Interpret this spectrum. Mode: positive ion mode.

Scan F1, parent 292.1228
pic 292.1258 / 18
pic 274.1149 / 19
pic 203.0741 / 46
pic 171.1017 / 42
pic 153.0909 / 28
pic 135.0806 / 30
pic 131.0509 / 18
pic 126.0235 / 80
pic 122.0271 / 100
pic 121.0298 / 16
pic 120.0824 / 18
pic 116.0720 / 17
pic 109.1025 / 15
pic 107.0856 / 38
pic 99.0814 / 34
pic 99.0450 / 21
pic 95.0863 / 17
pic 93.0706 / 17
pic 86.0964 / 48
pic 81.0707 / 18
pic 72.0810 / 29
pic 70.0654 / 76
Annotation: Best ion formula, uncertain: C12H22NO5S+. A better scan would help confirm this. Confidence 0.59. It comes off at 151 s.
Annotated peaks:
70.0654: C4H8N+
72.0810: C4H10N+
81.0707: C6H9+
86.0964: C5H12N+
93.0706: C7H9+ (C5H13NO5S lost)
95.0863: C7H11+ (C5H11NO5S lost)
99.0450: C5H7O2+ (C7H15NO3S lost)
99.0814: C6H11O+ (C6H11NO4S lost)
107.0856: C8H11+ (C4H11NO5S lost)
122.0271: C3H8NO2S+ (C9H14O3 lost)
135.0806: C9H11O+ (C3H11NO4S lost)
153.0909: C9H13O2+ (C3H9NO3S lost)
171.1017: C9H15O3+ (C3H7NO2S lost)
203.0741: C9H15O3S+ (C3H7NO2 lost)

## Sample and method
Sample origin: Mus musculus
Mass spectrometer: Q-Exactive
Preparation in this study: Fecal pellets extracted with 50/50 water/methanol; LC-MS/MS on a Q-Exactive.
Setting: In chamber
Extract: 50/50 water/methanol
Dose: 8 weeks
Treatment: intermittent hypoxia (IHH)
Cage: 1
Medium: high-fat diet
Genotype: LDLR knockout
Latitude and longitude as deposited: 32.84 N, 117.26 W
Material: feces
Time: collection 6
Project: Mouse Fecal Metabolites
MassIVE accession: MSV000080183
